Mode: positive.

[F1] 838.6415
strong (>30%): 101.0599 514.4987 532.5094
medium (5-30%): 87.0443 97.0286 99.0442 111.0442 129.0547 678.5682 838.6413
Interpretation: Low-mass fragments fit 129.0547 C6H9O3+, 111.0442 C6H7O2+, 101.0599 C5H9O2+, 99.0442 C5H7O2+, 97.0286 C5H5O2+, 87.0443 C4H7O2+. No formula scored well. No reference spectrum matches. Observed at 6.7 min.

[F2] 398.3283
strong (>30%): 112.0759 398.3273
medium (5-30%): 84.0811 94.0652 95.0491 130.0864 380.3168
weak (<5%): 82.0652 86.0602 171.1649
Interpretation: Tentative composition C23H44NO4+. Confidence 0.67. Observed at 6.6 min.
Peak assignments: 398.3273 = C23H44NO4+ precursor; 380.3168 = C23H42NO3+ loss of H2O; 130.0864 = C6H12NO2+; 112.0759 = C6H10NO+; 95.0491 = C6H7O+; 94.0652 = C6H8N+; 86.0602 = C4H8NO+; 84.0811 = C5H10N+; 82.0652 = C5H8N+

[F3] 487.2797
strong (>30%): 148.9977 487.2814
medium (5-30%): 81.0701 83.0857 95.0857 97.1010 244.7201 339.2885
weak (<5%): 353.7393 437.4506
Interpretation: Tentatively CCCCCCCCC=CCCCCCCCC(=O)OCC(O)COP(=O)(O)OCC or a related isomer (C23H45O7P, [M+Na]+). Confidence 0.51. Observed at 7.3 min.
Peak assignments: 487.2814 = C23H45NaO7P+ precursor; 148.9977 = C2H7NaO4P+; 97.1010 = C7H13+; 95.0857 = C7H11+; 83.0857 = C6H11+; 81.0701 = C6H9+
Possible structures for C23H45O7P [M+Na]+ (probability): CCCCCCCCC=CCCCCCCCC(=O)OCC(O)COP(=O)(O)OCC: 0.44; CCCCCCCCC=CCCCCCCCC(=O)OCC(O)COP(=O)(OC)OC: 0.12; CCCCCCCCC=CCCCCCCCC(=O)OC(CO)COP(=O)(O)OCC (in silico): 0.03; none of these: 0.41

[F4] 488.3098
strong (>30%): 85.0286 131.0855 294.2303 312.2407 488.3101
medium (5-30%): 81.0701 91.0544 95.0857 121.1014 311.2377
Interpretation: Low-mass fragments fit 131.0855 C10H11+, 121.1014 C9H13+, 95.0857 C7H11+, 91.0544 C7H7+, 85.0286 C4H5O2+, 81.0701 C6H9+. Often a marker: 91.0544 (benzyl or tropylium); isomers are possible. No formula scored well. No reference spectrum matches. Observed at 6.5 min.

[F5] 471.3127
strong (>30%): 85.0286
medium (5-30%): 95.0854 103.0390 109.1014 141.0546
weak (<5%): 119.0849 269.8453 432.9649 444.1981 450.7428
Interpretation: Low-mass fragments fit 109.1014 C8H13+, 103.0390 C4H7O3+, 95.0854 C7H11+, 85.0286 C4H5O2+. Candidate ion formulas, none certain: C29H43O5+ (73% of fragment height). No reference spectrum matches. Observed at 6.6 min.

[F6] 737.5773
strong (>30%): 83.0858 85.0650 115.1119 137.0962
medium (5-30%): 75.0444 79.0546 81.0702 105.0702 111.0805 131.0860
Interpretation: Candidate ion formulas, none certain: C40H81O11+ (100% of fragment height). Top candidate: [M+H]+ of C40H80O11. Under C40H81O11+: assigned ions: 137.0962 C9H13O+, 131.0860 C10H11+, 115.1119 C7H15O+, 111.0805 C7H11O+, 105.0702 C8H9+, 85.0650 C5H9O+, 83.0858 C6H11+, 81.0702 C6H9+, 79.0546 C6H7+, 75.0444 C3H7O2+. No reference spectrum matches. Observed at 6.8 min.

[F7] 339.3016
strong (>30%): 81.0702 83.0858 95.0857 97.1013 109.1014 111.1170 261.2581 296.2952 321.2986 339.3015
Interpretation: Mass differences fit HNCO to 296.2952. Low-mass fragments fit 111.1170 C8H15+, 109.1014 C8H13+, 97.1013 C7H13+, 95.0857 C7H11+, 83.0858 C6H11+, 81.0702 C6H9+. No formula scored well. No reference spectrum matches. Observed at 6.5 min.

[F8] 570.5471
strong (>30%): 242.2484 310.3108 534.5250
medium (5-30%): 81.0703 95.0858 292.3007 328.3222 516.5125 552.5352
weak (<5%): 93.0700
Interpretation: Probably Cer 35:0;O3, C35H71NO4, as [M+H]+. Confidence 0.79. Observed at 9.6 min.
Peak assignments: 552.5352 = C35H70NO3+ loss of H2O; 534.5250 = C35H68NO2+ loss of 2 H2O; 516.5125 = C35H66NO+ loss of 3 H2O; 328.3222 = C20H42NO2+; 310.3108 = C20H40NO+; 292.3007 = C20H38N+; 242.2484 = C15H32NO+; 95.0858 = C7H11+; 93.0700 = C7H9+; 81.0703 = C6H9+

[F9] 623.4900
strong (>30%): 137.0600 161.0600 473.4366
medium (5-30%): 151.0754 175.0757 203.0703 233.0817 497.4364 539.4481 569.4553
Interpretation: Likely formula C37H66O7 ([M+H]+, ion C37H67O7+). Confidence 0.75. Observed at 9.5 min.
Peak assignments: 569.4553 = C37H61O4+ loss of 3 H2O; 539.4481 = C36H59O3+ loss of CH8O4; 497.4364 = C34H57O2+; 473.4366 = C32H57O2+; 233.0817 = C13H13O4+; 203.0703 = C12H11O3+; 175.0757 = C11H11O2+; 161.0600 = C10H9O2+; 151.0754 = C9H11O2+; 137.0600 = C8H9O2+

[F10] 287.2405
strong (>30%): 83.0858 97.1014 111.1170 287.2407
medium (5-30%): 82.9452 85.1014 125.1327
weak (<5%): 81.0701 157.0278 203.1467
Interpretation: Likely formula C17H34OS ([M+H]+, ion C17H35OS+). Confidence 0.84. Observed at 6.5 min.
Peak assignments: 287.2407 = C17H35OS+ precursor; 203.1467 = C11H23OS+ loss of C6H12; 125.1327 = C9H17+; 111.1170 = C8H15+; 97.1014 = C7H13+; 85.1014 = C6H13+; 83.0858 = C6H11+; 81.0701 = C6H9+

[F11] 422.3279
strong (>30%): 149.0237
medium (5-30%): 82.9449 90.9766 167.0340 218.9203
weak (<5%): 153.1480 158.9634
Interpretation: Likely formula C25H40O4 ([M+NH4]+, ion C25H44NO4+). Confidence 0.90. Observed at 9.1 min.
Peak assignments: 167.0340 = C8H7O4+; 149.0237 = C8H5O3+

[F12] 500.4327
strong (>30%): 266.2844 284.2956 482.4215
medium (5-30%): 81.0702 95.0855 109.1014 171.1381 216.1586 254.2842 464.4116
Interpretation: Tentatively the lipid Cer 29:1;O4 (C29H57NO5, [M+H]+). Confidence 0.51. Observed at 6.9 min.
Peak assignments: 482.4215 = C29H56NO4+ loss of H2O; 464.4116 = C29H54NO3+ loss of 2 H2O; 284.2956 = C18H38NO+; 266.2844 = C18H36N+; 254.2842 = C17H36N+; 171.1381 = C10H19O2+; 109.1014 = C8H13+; 95.0855 = C7H11+; 81.0702 = C6H9+

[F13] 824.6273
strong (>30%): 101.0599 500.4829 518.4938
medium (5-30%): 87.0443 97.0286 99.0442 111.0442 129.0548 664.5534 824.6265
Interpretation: Low-mass fragments fit 129.0548 C6H9O3+, 111.0442 C6H7O2+, 101.0599 C5H9O2+, 99.0442 C5H7O2+, 97.0286 C5H5O2+, 87.0443 C4H7O2+. No formula scored well. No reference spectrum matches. Observed at 6.4 min.

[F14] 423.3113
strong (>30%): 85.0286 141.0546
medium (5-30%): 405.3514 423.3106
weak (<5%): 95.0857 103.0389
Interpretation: Tentative composition C25H43O5+. Confidence 0.53. Observed at 7.4 min.
Peak assignments: 423.3106 = C25H43O5+ precursor; 141.0546 = C7H9O3+; 103.0389 = C4H7O3+; 95.0857 = C7H11+; 85.0286 = C4H5O2+

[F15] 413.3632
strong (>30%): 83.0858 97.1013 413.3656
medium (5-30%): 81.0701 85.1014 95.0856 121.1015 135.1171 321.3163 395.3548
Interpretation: Probably MG 22:1, C25H48O4, as [M+H]+. Confidence 0.78. Observed at 6.7 min.
Peak assignments: 413.3656 = C25H49O4+ precursor; 321.3163 = C22H41O+ loss of C3H8O3; 135.1171 = C10H15+; 121.1015 = C9H13+; 97.1013 = C7H13+; 95.0856 = C7H11+; 85.1014 = C6H13+; 83.0858 = C6H11+; 81.0701 = C6H9+

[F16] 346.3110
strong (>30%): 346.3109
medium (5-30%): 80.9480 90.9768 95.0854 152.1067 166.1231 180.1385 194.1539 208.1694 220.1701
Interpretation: Tentative composition C23H40NO+. Confidence 0.80. Observed at 6.7 min.
Peak assignments: 346.3109 = C23H40NO+ precursor; 220.1701 = C14H22NO+; 208.1694 = C13H22NO+; 194.1539 = C12H20NO+; 180.1385 = C11H18NO+; 166.1231 = C10H16NO+; 152.1067 = C9H14NO+; 95.0854 = C7H11+

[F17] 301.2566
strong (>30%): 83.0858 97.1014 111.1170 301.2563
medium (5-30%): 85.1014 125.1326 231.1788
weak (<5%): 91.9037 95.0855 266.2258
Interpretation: Low-mass fragments fit 125.1326 C9H17+, 111.1170 C8H15+, 97.1014 C7H13+, 85.1014 C6H13+, 83.0858 C6H11+. Candidate ion formulas, none certain: C18H37OS+ (72% of fragment height). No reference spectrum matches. Observed at 7.1 min.

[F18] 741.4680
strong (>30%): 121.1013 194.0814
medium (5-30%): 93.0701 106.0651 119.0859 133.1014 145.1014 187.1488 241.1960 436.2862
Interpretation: Low-mass fragments fit 145.1014 C11H13+, 133.1014 C10H13+, 121.1013 C9H13+, 119.0859 C9H11+, 106.0651 C7H8N+, 93.0701 C7H9+. No formula scored well. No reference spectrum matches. Observed at 6.4 min.

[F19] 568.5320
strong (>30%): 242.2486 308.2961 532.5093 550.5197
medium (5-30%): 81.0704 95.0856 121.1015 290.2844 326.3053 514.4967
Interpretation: Tentatively the lipid Cer 35:1;O3 (C35H69NO4, [M+H]+). Confidence 0.68. Observed at 9.1 min.
Peak assignments: 550.5197 = C35H68NO3+ loss of H2O; 532.5093 = C35H66NO2+ loss of 2 H2O; 326.3053 = C20H40NO2+; 308.2961 = C20H38NO+; 290.2844 = C20H36N+; 242.2486 = C15H32NO+; 121.1015 = C9H13+; 95.0856 = C7H11+; 81.0704 = C6H9+

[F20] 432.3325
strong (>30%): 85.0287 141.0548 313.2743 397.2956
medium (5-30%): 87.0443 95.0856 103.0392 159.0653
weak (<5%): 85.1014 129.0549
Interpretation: Tentative composition C23H46NO6+. Confidence 0.83. Observed at 7.2 min.
Peak assignments: 397.2956 = C23H41O5+ loss of H2O + NH3; 313.2743 = C19H37O3+; 159.0653 = C7H11O4+; 141.0548 = C7H9O3+; 129.0549 = C6H9O3+; 103.0392 = C4H7O3+; 95.0856 = C7H11+; 87.0443 = C4H7O2+; 85.1014 = C6H13+; 85.0287 = C4H5O2+

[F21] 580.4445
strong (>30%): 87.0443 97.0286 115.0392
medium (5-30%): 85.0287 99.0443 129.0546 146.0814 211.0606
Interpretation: Likely formula C30H58O9 ([M+NH4]+, ion C30H62NO9+). Confidence 0.81. Observed at 6.9 min.
Peak assignments: 211.0606 = C10H11O5+; 129.0546 = C6H9O3+; 115.0392 = C5H7O3+; 99.0443 = C5H7O2+; 97.0286 = C5H5O2+; 87.0443 = C4H7O2+; 85.0287 = C4H5O2+

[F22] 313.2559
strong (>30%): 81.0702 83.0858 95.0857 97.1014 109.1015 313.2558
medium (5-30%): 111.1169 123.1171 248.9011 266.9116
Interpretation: Tentative composition C19H37OS+. Confidence 0.85. Observed at 6.8 min.
Peak assignments: 313.2558 = C19H37OS+ precursor; 123.1171 = C9H15+; 111.1169 = C8H15+; 109.1015 = C8H13+; 97.1014 = C7H13+; 95.0857 = C7H11+; 83.0858 = C6H11+; 81.0702 = C6H9+

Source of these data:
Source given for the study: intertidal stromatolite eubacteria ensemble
Instrument: Q Exactive
Preparation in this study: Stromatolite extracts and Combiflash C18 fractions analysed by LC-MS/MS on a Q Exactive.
Setting: intertidal pool
Study: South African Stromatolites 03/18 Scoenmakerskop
